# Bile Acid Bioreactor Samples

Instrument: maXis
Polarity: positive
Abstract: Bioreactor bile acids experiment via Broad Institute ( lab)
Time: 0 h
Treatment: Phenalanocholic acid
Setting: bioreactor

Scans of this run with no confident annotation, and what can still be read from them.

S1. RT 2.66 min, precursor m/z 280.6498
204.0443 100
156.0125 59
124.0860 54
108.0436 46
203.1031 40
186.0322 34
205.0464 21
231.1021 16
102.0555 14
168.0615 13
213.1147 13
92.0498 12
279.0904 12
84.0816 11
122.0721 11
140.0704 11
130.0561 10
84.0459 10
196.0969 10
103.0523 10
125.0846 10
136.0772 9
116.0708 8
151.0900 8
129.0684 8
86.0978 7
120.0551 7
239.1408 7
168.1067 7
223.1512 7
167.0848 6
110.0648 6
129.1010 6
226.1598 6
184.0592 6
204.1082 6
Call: No formula scored well. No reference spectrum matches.

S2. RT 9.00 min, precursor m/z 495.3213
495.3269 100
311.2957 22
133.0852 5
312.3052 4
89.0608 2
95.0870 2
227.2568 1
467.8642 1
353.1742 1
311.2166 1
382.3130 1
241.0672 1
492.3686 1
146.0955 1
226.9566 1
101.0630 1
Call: Low-mass fragments fit 95.0870 C7H11+, 89.0608 C4H9O2+. No formula scored well. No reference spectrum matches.

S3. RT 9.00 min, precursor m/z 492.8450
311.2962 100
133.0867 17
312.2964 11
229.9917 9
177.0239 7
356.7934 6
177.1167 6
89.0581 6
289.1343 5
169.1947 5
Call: Low-mass fragments fit 169.1947 C12H25+, 89.0581 C4H9O2+. No formula scored well. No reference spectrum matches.
